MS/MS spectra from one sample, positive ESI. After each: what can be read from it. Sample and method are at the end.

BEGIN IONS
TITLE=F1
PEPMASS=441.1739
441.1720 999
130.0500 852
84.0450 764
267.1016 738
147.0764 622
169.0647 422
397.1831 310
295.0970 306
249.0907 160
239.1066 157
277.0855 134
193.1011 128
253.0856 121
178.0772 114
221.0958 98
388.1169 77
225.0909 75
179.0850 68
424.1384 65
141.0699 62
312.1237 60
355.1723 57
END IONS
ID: By mass alone: 147.0764 C5H11N2O3+, 141.0699 C11H9+, 130.0500 C5H8NO3+, 84.0450 C4H6NO+. Commonly read as 84.0450 (glutamate or glutamine fragment), though other structures fit. Collision energy 27.5.

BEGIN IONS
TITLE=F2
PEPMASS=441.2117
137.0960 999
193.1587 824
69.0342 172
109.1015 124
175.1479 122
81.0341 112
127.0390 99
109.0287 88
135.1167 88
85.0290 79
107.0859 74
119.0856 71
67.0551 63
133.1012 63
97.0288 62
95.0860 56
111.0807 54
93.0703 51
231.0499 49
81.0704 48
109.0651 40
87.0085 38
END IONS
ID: C22H33O9+; most likely C22H32O9 as [M+H]+. No structure assigned. Confidence 0.77. Collision energy 27.5.
Peak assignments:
- 67.0551 C5H7+
- 69.0342 C4H5O+
- 81.0341 C5H5O+
- 81.0704 C6H9+
- 85.0290 C4H5O2+
- 93.0703 C7H9+
- 95.0860 C7H11+
- 97.0288 C5H5O2+
- 107.0859 C8H11+
- 109.0287 C6H5O2+
- 109.0651 C7H9O+
- 109.1015 C8H13+
- 111.0807 C7H11O+
- 119.0856 C9H11+
- 127.0390 C6H7O3+
- 133.1012 C10H13+
- 135.1167 C10H15+
- 137.0960 C9H13O+
- 175.1479 C13H19+
- 193.1587 C13H21O+
- 231.0499 C9H11O7+

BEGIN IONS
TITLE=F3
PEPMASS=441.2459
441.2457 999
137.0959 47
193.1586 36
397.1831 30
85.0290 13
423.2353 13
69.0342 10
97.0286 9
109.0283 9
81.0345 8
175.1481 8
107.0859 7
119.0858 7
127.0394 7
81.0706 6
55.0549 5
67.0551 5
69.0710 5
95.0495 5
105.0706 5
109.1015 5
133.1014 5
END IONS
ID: Formula candidates: C21H38NaO8+ (score 0.42, explains 76%); C27H37O3S+ (score 0.27, explains 76%). Losses from the precursor: H2O to 423.2353. By mass alone: 137.0959 C9H13O+, 133.1014 C10H13+, 127.0394 C6H7O3+, 119.0858 C9H11+, 109.1015 C8H13+, 109.0283 C6H5O2+, 107.0859 C8H11+, 97.0286 C5H5O2+, 95.0495 C6H7O+, 85.0290 C4H5O2+. Collision energy 27.5.

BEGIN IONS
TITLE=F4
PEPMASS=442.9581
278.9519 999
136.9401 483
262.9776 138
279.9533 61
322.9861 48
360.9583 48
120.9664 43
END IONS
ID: Likely inorganic or metal-containing ion. Confidence 0.65. Collision energy 27.5.

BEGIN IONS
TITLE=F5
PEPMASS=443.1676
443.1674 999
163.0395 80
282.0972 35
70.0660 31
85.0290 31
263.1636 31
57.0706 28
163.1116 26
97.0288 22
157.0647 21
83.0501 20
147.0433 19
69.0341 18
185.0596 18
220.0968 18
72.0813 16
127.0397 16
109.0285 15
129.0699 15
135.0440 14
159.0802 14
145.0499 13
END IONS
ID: By mass alone: 163.1116 C11H15O+, 159.0802 C11H11O+, 145.0499 C6H9O4+, 129.0699 C10H9+, 127.0397 C6H7O3+, 109.0285 C6H5O2+, 97.0288 C5H5O2+, 85.0290 C4H5O2+, 72.0813 C4H10N+, 69.0341 C4H5O+. Collision energy 27.5.

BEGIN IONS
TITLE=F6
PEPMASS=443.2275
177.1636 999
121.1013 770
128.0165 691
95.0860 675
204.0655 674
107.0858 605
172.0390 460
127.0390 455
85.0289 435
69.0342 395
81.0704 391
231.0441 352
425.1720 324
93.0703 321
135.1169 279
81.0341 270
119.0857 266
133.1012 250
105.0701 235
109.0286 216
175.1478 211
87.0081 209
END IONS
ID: By mass alone: 135.1169 C10H15+, 133.1012 C10H13+, 127.0390 C6H7O3+, 121.1013 C9H13+, 119.0857 C9H11+, 109.0286 C6H5O2+, 107.0858 C8H11+, 105.0701 C8H9+, 95.0860 C7H11+, 93.0703 C7H9+, 87.0081 C3H3O3+, 85.0289 C4H5O2+, 81.0704 C6H9+, 81.0341 C5H5O+. Collision energy 27.5.

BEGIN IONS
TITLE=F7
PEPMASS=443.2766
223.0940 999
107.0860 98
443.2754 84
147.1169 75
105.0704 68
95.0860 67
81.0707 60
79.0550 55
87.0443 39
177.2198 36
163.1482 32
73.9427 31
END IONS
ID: Best ion formula, uncertain: C25H40NaO5+. Confidence 0.69. Collision energy 27.5.
Peak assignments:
- 79.0550 C6H7+
- 81.0707 C6H9+
- 95.0860 C7H11+
- 105.0704 C8H9+
- 107.0860 C8H11+
- 147.1169 C11H15+
- 223.0940 C10H16NaO4+
- 443.2754 precursor

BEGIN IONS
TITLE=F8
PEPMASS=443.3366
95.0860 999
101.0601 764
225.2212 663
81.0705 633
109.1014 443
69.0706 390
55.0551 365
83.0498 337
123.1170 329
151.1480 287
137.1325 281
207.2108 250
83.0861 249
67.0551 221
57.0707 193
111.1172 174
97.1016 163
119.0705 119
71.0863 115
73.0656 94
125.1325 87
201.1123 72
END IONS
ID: Best ion formula, uncertain: C25H47O6+. Confidence 0.88. Collision energy 27.5.
Peak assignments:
- 55.0551 C4H7+
- 57.0707 C4H9+
- 67.0551 C5H7+
- 69.0706 C5H9+
- 71.0863 C5H11+
- 73.0656 C4H9O+
- 81.0705 C6H9+
- 83.0498 C5H7O+
- 83.0861 C6H11+
- 95.0860 C7H11+
- 97.1016 C7H13+
- 101.0601 C5H9O2+
- 109.1014 C8H13+
- 111.1172 C8H15+
- 119.0705 C5H11O3+
- 123.1170 C9H15+
- 125.1325 C9H17+
- 137.1325 C10H17+
- 151.1480 C11H19+
- 201.1123 C10H17O4+
- 207.2108 C15H27+
- 225.2212 C15H29O+

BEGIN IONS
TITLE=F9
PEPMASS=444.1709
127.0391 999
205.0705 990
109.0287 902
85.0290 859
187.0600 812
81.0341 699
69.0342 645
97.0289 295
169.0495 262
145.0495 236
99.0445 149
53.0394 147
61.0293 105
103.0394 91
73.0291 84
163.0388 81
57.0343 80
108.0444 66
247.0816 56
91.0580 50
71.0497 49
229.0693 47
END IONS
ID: [M+NH4]+ of C16H26O13; a weak lead is CC(=O)OCC1OC(OC2C(COC(C)=O)OC(O)C(O)C2O)C(O)C(O)C1O or something close to it. Class: Organooxygen compounds. Confidence 0.51. Collision energy 27.5.
Peak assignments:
- 53.0394 C4H5+
- 57.0343 C3H5O+
- 61.0293 C2H5O2+
- 69.0342 C4H5O+
- 71.0497 C4H7O+
- 73.0291 C3H5O2+
- 81.0341 C5H5O+
- 85.0290 C4H5O2+
- 97.0289 C5H5O2+
- 99.0445 C5H7O2+
- 103.0394 C4H7O3+
- 109.0287 C6H5O2+
- 127.0391 C6H7O3+
- 145.0495 C6H9O4+
- 163.0388 C9H7O3+
- 169.0495 C8H9O4+
- 187.0600 C8H11O5+
- 205.0705 C8H13O6+
- 247.0816 C10H15O7+

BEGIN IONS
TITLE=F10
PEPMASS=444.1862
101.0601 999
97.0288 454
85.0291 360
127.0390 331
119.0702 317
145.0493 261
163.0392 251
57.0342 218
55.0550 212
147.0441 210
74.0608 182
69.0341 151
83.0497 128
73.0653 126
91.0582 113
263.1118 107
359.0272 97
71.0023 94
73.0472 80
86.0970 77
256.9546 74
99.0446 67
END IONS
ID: C20H30NO10+; most likely C20H26O10 as [M+NH4]+. No structure assigned. Confidence 0.84. Collision energy 27.5.
Peak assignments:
- 55.0550 C4H7+
- 57.0342 C3H5O+
- 69.0341 C4H5O+
- 73.0653 C4H9O+
- 83.0497 C5H7O+
- 85.0291 C4H5O2+
- 97.0288 C5H5O2+
- 99.0446 C5H7O2+
- 101.0601 C5H9O2+
- 119.0702 C5H11O3+
- 127.0390 C6H7O3+
- 145.0493 C6H9O4+
- 147.0441 C9H7O2+
- 163.0392 C9H7O3+

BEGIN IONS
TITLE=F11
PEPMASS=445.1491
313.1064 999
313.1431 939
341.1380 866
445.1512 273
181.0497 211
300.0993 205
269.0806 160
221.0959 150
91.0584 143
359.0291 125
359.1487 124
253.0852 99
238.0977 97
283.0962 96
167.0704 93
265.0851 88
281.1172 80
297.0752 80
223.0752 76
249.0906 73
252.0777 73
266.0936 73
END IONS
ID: C23H25O9+; most likely C23H24O9 as [M+H]+. No structure assigned. Class: 2-arylbenzofuran flavonoids. Confidence 0.98. Collision energy 27.5.
Peak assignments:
- 167.0704 C9H11O3+
- 181.0497 C9H9O4+
- 221.0959 C16H13O+
- 223.0752 C15H11O2+
- 249.0906 C17H13O2+
- 269.0806 C16H13O4+
- 281.1172 C18H17O3+
- 283.0962 C17H15O4+
- 297.0752 C17H13O5+
- 300.0993 C17H16O5+•
- 313.1431 C19H21O4+
- 341.1380 C20H21O5+
- 359.1487 C20H23O6+
- 445.1512 precursor
Chance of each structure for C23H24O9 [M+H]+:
- COc1cc(-c2cc3cc(CCCOC(=O)CC(=O)O)cc(OC)c3o2)cc(OC)c1O (in silico), p=0.21
- other, p=0.79

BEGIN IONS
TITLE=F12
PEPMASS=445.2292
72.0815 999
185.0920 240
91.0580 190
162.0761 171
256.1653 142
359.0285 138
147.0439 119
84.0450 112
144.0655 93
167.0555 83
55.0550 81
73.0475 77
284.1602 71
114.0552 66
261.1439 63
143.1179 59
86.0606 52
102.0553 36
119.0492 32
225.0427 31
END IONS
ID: Best ion formula, uncertain: C19H33N4O8+. This spectrum alone may not be enough to confirm it. Confidence 0.60. Collision energy 27.5.
Peak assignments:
- 55.0550 C4H7+
- 72.0815 C4H10N+
- 84.0450 C4H6NO+
- 86.0606 C4H8NO+
- 114.0552 C5H8NO2+
- 143.1179 C7H15N2O+
- 144.0655 C6H10NO3+
- 147.0439 C9H7O2+
- 162.0761 C6H12NO4+
- 167.0555 C5H11O6+
- 185.0920 C8H13N2O3+
- 256.1653 C12H22N3O3+
- 261.1439 C11H21N2O5+
- 284.1602 C13H22N3O4+

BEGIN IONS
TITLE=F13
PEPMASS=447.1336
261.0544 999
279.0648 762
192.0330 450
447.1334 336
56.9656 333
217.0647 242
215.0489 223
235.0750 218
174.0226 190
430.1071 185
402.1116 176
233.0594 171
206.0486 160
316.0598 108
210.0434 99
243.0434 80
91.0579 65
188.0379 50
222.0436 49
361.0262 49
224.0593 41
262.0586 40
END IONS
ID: Formula candidates: C20H23N4O6S+ (score 0.65, explains 91%). The first would be C20H22N4O6S as [M+H]+. Under C20H23N4O6S+: peaks explained: 430.1071 C20H20N3O6S+, 402.1116 C19H20N3O5S+, 224.0593 C7H14NO5S+, 222.0436 C7H12NO5S+, 210.0434 C6H12NO5S+, 206.0486 C7H12NO4S+, 192.0330 C6H10NO4S+, 188.0379 C7H10NO3S+, 174.0226 C6H8NO3S+, 91.0579 C4H11S+. Losses from the precursor: NH3 to 430.1071. Collision energy 27.5.

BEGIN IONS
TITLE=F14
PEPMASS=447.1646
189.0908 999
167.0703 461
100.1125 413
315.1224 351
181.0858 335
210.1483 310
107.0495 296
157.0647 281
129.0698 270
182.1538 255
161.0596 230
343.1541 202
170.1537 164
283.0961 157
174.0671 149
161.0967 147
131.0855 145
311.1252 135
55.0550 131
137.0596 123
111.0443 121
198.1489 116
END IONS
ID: C23H27O9+; most likely C23H26O9 as [M+H]+. No structure assigned. Confidence 0.82. Collision energy 27.5.
Peak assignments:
- 55.0550 C4H7+
- 107.0495 C7H7O+
- 111.0443 C6H7O2+
- 129.0698 C10H9+
- 131.0855 C10H11+
- 137.0596 C8H9O2+
- 157.0647 C11H9O+
- 161.0596 C10H9O2+
- 161.0967 C11H13O+
- 167.0703 C9H11O3+
- 174.0671 C11H10O2+•
- 181.0858 C10H13O3+
- 189.0908 C12H13O2+
- 283.0961 C17H15O4+
- 315.1224 C18H19O5+
- 343.1541 C20H23O5+

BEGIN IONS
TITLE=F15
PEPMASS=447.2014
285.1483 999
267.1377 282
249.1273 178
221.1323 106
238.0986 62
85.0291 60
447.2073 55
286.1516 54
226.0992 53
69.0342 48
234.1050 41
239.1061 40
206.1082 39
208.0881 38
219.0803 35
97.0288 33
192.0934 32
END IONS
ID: C24H31O8+; most likely C24H30O8 as [M+H]+. No structure assigned. Confidence 0.84. Collision energy 27.5.
Peak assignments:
- 69.0342 C4H5O+
- 85.0291 C4H5O2+
- 221.1323 C17H17+
- 239.1061 C16H15O2+
- 249.1273 C18H17O+
- 267.1377 C18H19O2+
- 285.1483 C18H21O3+
- 447.2073 precursor

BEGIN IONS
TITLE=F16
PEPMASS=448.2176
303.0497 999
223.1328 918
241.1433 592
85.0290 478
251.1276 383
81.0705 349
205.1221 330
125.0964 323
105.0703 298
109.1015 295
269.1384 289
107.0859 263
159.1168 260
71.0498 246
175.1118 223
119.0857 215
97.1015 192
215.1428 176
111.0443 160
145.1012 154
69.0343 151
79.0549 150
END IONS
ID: Best ion formula, uncertain: C20H34NO10+. Confidence 0.60. Collision energy 27.5.
Peak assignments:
- 69.0343 C4H5O+
- 71.0498 C4H7O+
- 79.0549 C6H7+
- 81.0705 C6H9+
- 85.0290 C4H5O2+
- 97.1015 C7H13+
- 105.0703 C8H9+
- 107.0859 C8H11+
- 109.1015 C8H13+
- 111.0443 C6H7O2+
- 119.0857 C9H11+
- 125.0964 C8H13O+
- 145.1012 C11H13+
- 159.1168 C12H15+
- 175.1118 C12H15O+
- 205.1221 C13H17O2+
- 215.1428 C15H19O+
- 223.1328 C13H19O3+
- 241.1433 C13H21O4+
- 251.1276 C14H19O4+
- 269.1384 C14H21O5+

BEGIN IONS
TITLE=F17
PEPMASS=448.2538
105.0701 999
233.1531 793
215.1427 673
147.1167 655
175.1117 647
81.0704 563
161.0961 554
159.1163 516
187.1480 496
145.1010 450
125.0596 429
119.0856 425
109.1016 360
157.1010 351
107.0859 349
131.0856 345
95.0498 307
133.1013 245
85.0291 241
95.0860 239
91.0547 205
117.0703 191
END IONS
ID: Best ion formula, uncertain: C21H38NO9+. Confidence 0.86. Collision energy 27.5.
Peak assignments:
- 81.0704 C6H9+
- 85.0291 C4H5O2+
- 91.0547 C7H7+
- 95.0498 C6H7O+
- 95.0860 C7H11+
- 105.0701 C8H9+
- 107.0859 C8H11+
- 109.1016 C8H13+
- 117.0703 C9H9+
- 119.0856 C9H11+
- 125.0596 C7H9O2+
- 131.0856 C10H11+
- 133.1013 C10H13+
- 145.1010 C11H13+
- 147.1167 C11H15+
- 157.1010 C12H13+
- 159.1163 C12H15+
- 161.0961 C11H13O+
- 175.1117 C12H15O+
- 187.1480 C14H19+
- 215.1427 C15H19O+
- 233.1531 C15H21O2+

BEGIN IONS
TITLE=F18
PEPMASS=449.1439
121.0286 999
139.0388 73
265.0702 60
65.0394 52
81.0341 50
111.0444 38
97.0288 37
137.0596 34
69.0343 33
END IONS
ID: Best ion formula, uncertain: C22H25O10+. Confidence 0.88. Collision energy 27.5.
Peak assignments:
- 65.0394 C5H5+
- 81.0341 C5H5O+
- 121.0286 C7H5O2+
- 139.0388 C7H7O3+
- 265.0702 C13H13O6+

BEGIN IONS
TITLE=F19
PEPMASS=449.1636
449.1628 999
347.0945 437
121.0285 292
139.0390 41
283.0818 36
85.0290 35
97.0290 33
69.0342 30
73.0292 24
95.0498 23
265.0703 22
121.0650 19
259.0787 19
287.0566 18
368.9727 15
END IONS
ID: Formula candidates: C23H29O7S+ (score 0.21, explains 76%); C17H30NaO12+ (score 0.16, explains 69%). By mass alone: 139.0390 C7H7O3+, 97.0290 C5H5O2+, 95.0498 C6H7O+, 85.0290 C4H5O2+. Collision energy 27.5.

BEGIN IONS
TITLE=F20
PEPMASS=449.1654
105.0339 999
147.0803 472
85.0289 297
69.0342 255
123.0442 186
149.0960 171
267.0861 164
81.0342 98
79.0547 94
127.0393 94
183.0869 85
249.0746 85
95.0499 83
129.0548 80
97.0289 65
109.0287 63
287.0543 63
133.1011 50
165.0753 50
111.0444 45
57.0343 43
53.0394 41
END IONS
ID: [M+H]+ of C19H28O12; a weak lead is O=C(OCC1OC(OCC(O)C(O)C(O)C(O)CO)C(O)C(O)C1O)c1ccccc1 or something close to it. Class: Fatty Acyls. Confidence 0.52. Collision energy 27.5.
Peak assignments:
- 53.0394 C4H5+
- 57.0343 C3H5O+
- 69.0342 C4H5O+
- 79.0547 C6H7+
- 81.0342 C5H5O+
- 85.0289 C4H5O2+
- 95.0499 C6H7O+
- 97.0289 C5H5O2+
- 105.0339 C7H5O+
- 109.0287 C6H5O2+
- 111.0444 C6H7O2+
- 123.0442 C7H7O2+
- 127.0393 C6H7O3+
- 129.0548 C6H9O3+
- 133.1011 C10H13+
- 147.0803 C10H11O+
- 149.0960 C10H13O+
- 165.0753 C6H13O5+
- 183.0869 C6H15O6+
- 267.0861 C13H15O6+
Chance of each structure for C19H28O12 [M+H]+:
- O=C(OCC1OC(OCC(O)C(O)C(O)C(O)CO)C(O)C(O)C1O)c1ccccc1, p=0.38
- O=C(OCC1OC(OC(C(O)CO)C(O)C(O)CO)C(O)C(O)C1O)c1ccccc1 (in silico), p=0.03
- other, p=0.59

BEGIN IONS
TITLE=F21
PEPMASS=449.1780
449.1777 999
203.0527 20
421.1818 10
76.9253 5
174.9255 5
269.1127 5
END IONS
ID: C21H30NaO9+; most likely C21H30O9 as [M+Na]+. No structure assigned. Collision energy 27.5.

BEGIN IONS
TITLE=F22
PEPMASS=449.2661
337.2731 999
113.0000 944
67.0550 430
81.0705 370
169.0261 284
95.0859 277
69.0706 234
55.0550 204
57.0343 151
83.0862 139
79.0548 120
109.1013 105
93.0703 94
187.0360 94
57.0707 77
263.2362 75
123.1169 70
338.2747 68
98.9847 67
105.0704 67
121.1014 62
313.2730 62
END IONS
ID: C22H42O7P+; most likely C22H41O7P as [M+H]+. No structure assigned. Confidence 0.89. Collision energy 27.5.
Peak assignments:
- 55.0550 C4H7+
- 57.0343 C3H5O+
- 57.0707 C4H9+
- 67.0550 C5H7+
- 69.0706 C5H9+
- 79.0548 C6H7+
- 81.0705 C6H9+
- 83.0862 C6H11+
- 93.0703 C7H9+
- 95.0859 C7H11+
- 98.9847 H4O4P+
- 105.0704 C8H9+
- 109.1013 C8H13+
- 113.0000 CH6O4P+
- 121.1014 C9H13+
- 123.1169 C9H15+
- 169.0261 C4H10O5P+
- 187.0360 C4H12O6P+
- 337.2731 C21H37O3+
Chance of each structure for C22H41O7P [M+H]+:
- CCCCCC=CCC=CCCCCCCCC(=O)OCC(O)COP(=O)(O)OC, p=0.50
- CCCCCC=CCC=CCCCCCCCC(=O)OC(CO)COP(=O)(O)OC (in silico), p=0.04
- other, p=0.46
